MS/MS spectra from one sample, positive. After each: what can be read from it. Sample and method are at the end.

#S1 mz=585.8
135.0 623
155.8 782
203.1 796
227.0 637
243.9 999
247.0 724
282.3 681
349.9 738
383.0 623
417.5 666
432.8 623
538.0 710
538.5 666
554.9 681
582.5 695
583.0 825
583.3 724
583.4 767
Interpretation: Reads as inorganic or metal-containing ion. It comes off at 559 s.

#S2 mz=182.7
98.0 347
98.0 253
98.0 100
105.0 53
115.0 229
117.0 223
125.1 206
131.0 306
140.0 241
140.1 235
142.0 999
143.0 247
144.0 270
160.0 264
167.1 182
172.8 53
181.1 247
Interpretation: Reads as inorganic or metal-containing ion. It comes off at 92 s.

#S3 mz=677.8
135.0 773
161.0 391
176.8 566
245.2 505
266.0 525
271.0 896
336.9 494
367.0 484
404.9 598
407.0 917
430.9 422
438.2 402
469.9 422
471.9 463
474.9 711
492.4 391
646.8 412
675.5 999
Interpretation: Reads as inorganic or metal-containing ion. It comes off at 544 s.

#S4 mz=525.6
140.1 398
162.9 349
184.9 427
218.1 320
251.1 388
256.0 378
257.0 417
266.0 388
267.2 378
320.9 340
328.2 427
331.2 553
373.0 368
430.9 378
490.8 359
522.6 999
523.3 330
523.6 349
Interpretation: Reads as inorganic or metal-containing ion. It comes off at 574 s.

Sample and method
Organism or sample type: Homo sapiens
Instrument: maXis
Sample: clinical group: healthy; extract: ethanol-water (1:1); material: skin swab; method: electrospray ionization (positive), C18 reverse phase, maXis Impact
Project: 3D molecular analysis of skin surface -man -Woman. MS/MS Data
